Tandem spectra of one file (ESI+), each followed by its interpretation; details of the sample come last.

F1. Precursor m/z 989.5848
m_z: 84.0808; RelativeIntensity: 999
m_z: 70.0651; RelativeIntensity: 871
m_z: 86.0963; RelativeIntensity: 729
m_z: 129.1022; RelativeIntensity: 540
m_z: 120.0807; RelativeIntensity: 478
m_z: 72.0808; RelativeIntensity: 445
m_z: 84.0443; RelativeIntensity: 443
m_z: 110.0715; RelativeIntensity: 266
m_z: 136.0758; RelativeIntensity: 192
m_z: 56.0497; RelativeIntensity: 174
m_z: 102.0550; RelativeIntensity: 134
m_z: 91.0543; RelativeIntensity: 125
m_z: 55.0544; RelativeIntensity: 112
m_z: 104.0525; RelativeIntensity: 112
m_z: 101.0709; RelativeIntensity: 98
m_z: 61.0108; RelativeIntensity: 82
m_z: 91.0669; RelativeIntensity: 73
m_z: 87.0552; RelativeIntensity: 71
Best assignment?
Low-mass fragments fit 136.0758 C8H10NO+, 129.1022 C6H13N2O+, 120.0807 C8H10N+, 110.0715 C5H8N3+, 102.0550 C4H8NO2+, 101.0709 C4H9N2O+, 91.0543 C7H7+, 87.0552 C3H7N2O+, 86.0963 C5H12N+, 84.0808 C5H10N+, 84.0443 C4H6NO+, 72.0808 C4H10N+, 70.0651 C4H8N+, 56.0497 C3H6N+, 55.0544 C4H7+. No formula scored well. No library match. RT 5.3 min.

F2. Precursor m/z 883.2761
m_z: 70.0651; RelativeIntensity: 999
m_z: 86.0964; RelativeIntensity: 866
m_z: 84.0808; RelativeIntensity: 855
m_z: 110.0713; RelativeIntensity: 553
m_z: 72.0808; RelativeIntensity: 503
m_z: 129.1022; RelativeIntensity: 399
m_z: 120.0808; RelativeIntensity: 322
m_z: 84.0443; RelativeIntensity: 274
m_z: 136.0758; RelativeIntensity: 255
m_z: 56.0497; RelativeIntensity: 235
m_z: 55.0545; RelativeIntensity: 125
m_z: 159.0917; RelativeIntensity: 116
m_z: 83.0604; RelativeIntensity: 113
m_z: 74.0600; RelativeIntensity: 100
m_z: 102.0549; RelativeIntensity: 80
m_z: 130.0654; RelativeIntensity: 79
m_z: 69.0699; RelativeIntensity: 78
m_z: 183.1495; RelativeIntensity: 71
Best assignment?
Low-mass fragments fit 159.0917 C10H11N2+, 136.0758 C8H10NO+, 130.0654 C9H8N+, 129.1022 C6H13N2O+, 120.0808 C8H10N+, 110.0713 C5H8N3+, 102.0549 C4H8NO2+, 86.0964 C5H12N+, 84.0808 C5H10N+, 84.0443 C4H6NO+, 83.0604 C4H7N2+, 74.0600 C3H8NO+, 72.0808 C4H10N+, 70.0651 C4H8N+, 69.0699 C5H9+, 56.0497 C3H6N+, 55.0545 C4H7+. No formula scored well. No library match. RT 5.3 min.

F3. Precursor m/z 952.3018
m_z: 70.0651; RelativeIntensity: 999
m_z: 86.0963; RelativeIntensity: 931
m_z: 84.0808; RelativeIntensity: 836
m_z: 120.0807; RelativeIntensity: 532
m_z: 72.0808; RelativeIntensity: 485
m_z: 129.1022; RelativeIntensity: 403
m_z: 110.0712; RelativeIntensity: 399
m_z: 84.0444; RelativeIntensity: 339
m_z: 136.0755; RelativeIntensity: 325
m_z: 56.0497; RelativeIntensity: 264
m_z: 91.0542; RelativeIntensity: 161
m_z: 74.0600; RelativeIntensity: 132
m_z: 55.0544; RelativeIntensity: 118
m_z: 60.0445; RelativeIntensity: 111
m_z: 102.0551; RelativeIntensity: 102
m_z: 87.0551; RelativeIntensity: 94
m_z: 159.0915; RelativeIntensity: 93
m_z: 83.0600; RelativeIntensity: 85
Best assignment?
Low-mass fragments fit 159.0915 C10H11N2+, 136.0755 C8H10NO+, 129.1022 C6H13N2O+, 120.0807 C8H10N+, 110.0712 C5H8N3+, 102.0551 C4H8NO2+, 91.0542 C7H7+, 87.0551 C3H7N2O+, 86.0963 C5H12N+, 84.0808 C5H10N+, 84.0444 C4H6NO+, 83.0600 C4H7N2+, 74.0600 C3H8NO+, 72.0808 C4H10N+, 70.0651 C4H8N+, 60.0445 C2H6NO+, 56.0497 C3H6N+, 55.0544 C4H7+. No formula scored well. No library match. RT 5.3 min.

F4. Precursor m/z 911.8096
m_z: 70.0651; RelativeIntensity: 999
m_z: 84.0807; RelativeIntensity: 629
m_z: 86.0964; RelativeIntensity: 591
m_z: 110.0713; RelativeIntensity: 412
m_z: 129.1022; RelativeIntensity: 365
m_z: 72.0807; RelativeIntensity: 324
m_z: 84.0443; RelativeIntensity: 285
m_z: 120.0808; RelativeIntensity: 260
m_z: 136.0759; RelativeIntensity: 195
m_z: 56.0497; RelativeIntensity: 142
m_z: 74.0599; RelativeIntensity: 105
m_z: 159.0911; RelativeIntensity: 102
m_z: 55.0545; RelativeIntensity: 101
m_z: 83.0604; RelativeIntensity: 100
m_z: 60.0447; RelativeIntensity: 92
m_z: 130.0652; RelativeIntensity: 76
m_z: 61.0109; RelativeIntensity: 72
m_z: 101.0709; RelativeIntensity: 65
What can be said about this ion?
Low-mass fragments fit 159.0911 C10H11N2+, 136.0759 C8H10NO+, 130.0652 C9H8N+, 129.1022 C6H13N2O+, 120.0808 C8H10N+, 110.0713 C5H8N3+, 101.0709 C4H9N2O+, 86.0964 C5H12N+, 84.0807 C5H10N+, 84.0443 C4H6NO+, 83.0604 C4H7N2+, 74.0599 C3H8NO+, 72.0807 C4H10N+, 70.0651 C4H8N+, 60.0447 C2H6NO+, 56.0497 C3H6N+, 55.0545 C4H7+. No formula scored well. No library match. RT 5.3 min.

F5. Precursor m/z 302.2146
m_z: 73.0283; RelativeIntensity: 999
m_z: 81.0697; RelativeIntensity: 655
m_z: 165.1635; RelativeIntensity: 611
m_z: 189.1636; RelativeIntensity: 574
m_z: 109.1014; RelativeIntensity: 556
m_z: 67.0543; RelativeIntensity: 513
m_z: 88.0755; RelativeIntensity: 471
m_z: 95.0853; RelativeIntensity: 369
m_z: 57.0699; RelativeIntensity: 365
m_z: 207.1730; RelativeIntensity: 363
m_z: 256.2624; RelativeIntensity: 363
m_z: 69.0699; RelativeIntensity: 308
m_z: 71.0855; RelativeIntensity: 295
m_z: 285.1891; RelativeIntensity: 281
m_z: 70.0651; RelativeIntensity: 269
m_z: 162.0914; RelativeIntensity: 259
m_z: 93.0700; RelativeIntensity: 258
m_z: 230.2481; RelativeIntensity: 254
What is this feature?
Tentative composition C16H32NO2S+. A better scan would help confirm this. RT 6.0 min.
Peak formulas, by exact mass: 57.0699 C4H9+; 67.0543 C5H7+; 69.0699 C5H9+; 70.0651 C4H8N+; 71.0855 C5H11+; 73.0283 C3H5O2+; 81.0697 C6H9+; 88.0755 C4H10NO+; 93.0700 C7H9+; 95.0853 C7H11+; 109.1014 C8H13+; 165.1635 C12H21+; 189.1636 C14H21+; 230.2481 C14H32NO+ (C2OS lost); 285.1891 C16H29O2S+ (NH3 lost)

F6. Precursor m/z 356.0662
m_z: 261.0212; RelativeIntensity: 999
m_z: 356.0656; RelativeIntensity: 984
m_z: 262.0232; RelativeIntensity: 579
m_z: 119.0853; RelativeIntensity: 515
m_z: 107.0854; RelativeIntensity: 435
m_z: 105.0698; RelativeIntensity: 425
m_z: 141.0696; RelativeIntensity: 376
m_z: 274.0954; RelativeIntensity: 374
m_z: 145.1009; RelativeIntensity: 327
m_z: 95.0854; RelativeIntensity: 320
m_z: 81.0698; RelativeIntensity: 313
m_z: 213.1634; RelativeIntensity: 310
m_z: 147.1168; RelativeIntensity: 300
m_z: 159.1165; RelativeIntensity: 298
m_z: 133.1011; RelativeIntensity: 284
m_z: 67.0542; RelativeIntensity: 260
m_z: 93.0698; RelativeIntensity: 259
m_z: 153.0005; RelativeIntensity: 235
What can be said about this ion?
Low-mass fragments fit 147.1168 C11H15+, 145.1009 C11H13+, 141.0696 C11H9+, 133.1011 C10H13+, 119.0853 C9H11+, 107.0854 C8H11+, 105.0698 C8H9+, 95.0854 C7H11+, 93.0698 C7H9+, 81.0698 C6H9+, 67.0542 C5H7+. No formula scored well. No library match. RT 6.1 min.

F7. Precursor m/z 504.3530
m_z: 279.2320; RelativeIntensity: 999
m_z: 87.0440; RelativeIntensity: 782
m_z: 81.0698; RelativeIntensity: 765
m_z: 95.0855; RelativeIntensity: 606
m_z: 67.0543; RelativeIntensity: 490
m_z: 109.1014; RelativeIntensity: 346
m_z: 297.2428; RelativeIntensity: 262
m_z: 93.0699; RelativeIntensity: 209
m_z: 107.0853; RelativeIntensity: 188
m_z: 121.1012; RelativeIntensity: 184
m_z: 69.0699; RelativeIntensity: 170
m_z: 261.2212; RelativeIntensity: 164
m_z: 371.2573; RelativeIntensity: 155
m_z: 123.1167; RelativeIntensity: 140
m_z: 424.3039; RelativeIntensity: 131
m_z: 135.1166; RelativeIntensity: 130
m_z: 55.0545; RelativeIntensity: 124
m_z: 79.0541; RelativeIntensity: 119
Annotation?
Formula candidates: C26H50NO8+ (100% of fragment height). If C26H50NO8+: fragments: 424.3039 C24H42NO5+, 371.2573 C24H35O3+, 297.2428 C18H33O3+, 279.2320 C18H31O2+, 261.2212 C18H29O+, 135.1166 C10H15+, 123.1167 C9H15+, 121.1012 C9H13+, 109.1014 C8H13+, 107.0853 C8H11+, 95.0855 C7H11+, 93.0699 C7H9+, 87.0440 C4H7O2+, 81.0698 C6H9+, 79.0541 C6H7+, 69.0699 C5H9+, 67.0543 C5H7+, 55.0545 C4H7+. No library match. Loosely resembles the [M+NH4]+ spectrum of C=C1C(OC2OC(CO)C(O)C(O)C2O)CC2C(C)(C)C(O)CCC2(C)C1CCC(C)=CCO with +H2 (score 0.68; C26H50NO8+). RT 6.9 min.

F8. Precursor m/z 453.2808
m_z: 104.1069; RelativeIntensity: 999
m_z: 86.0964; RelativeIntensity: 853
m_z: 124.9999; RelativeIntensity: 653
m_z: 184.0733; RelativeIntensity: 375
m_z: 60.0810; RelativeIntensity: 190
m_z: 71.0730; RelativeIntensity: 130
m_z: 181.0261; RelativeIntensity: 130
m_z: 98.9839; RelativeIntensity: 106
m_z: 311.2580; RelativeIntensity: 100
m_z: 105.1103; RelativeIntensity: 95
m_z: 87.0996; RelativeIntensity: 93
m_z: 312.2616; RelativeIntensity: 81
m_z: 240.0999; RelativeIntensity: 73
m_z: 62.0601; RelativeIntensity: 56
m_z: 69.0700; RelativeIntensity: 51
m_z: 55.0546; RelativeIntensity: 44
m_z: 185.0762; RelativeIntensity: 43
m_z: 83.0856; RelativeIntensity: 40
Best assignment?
Tentative composition C21H43NO7P+. Likely class: Glycerophospholipids. What was isolated is the M+1 isotope of that ion. RT 7.1 min.

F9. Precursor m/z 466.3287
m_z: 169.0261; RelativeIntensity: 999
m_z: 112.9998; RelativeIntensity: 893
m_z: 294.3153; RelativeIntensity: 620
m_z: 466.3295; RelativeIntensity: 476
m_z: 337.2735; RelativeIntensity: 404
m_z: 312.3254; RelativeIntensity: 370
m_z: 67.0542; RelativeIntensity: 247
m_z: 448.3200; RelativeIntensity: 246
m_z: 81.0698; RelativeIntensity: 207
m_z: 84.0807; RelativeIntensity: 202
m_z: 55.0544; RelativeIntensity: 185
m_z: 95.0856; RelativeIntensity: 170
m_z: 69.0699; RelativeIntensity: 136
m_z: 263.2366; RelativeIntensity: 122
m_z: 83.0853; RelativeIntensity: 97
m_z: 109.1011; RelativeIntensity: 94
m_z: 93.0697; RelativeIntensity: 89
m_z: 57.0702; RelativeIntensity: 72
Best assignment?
Probably LPE O-18:1, C23H48NO6P, as [M+H]+. RT 8.4 min.
Peak formulas, by exact mass: 55.0544 C4H7+; 57.0702 C4H9+; 67.0542 C5H7+; 69.0699 C5H9+; 81.0698 C6H9+; 83.0853 C6H11+; 84.0807 C5H10N+; 93.0697 C7H9+; 95.0856 C7H11+; 109.1011 C8H13+; 112.9998 CH6O4P+; 169.0261 C4H10O5P+; 294.3153 C20H40N+; 312.3254 C20H42NO+; 337.2735 C21H37O3+; 448.3200 C23H47NO5P+ (H2O lost); 466.3295 precursor

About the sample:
Sample origin: Mus musculus
Mass spectrometer: Q Exactive
Study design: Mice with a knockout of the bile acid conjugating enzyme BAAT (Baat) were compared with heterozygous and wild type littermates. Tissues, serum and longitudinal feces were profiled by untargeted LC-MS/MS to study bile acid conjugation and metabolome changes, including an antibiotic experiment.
This injection: material: cecum; extract: 70% methanol
Study: BAAT knockout mouse metabolome
Accession: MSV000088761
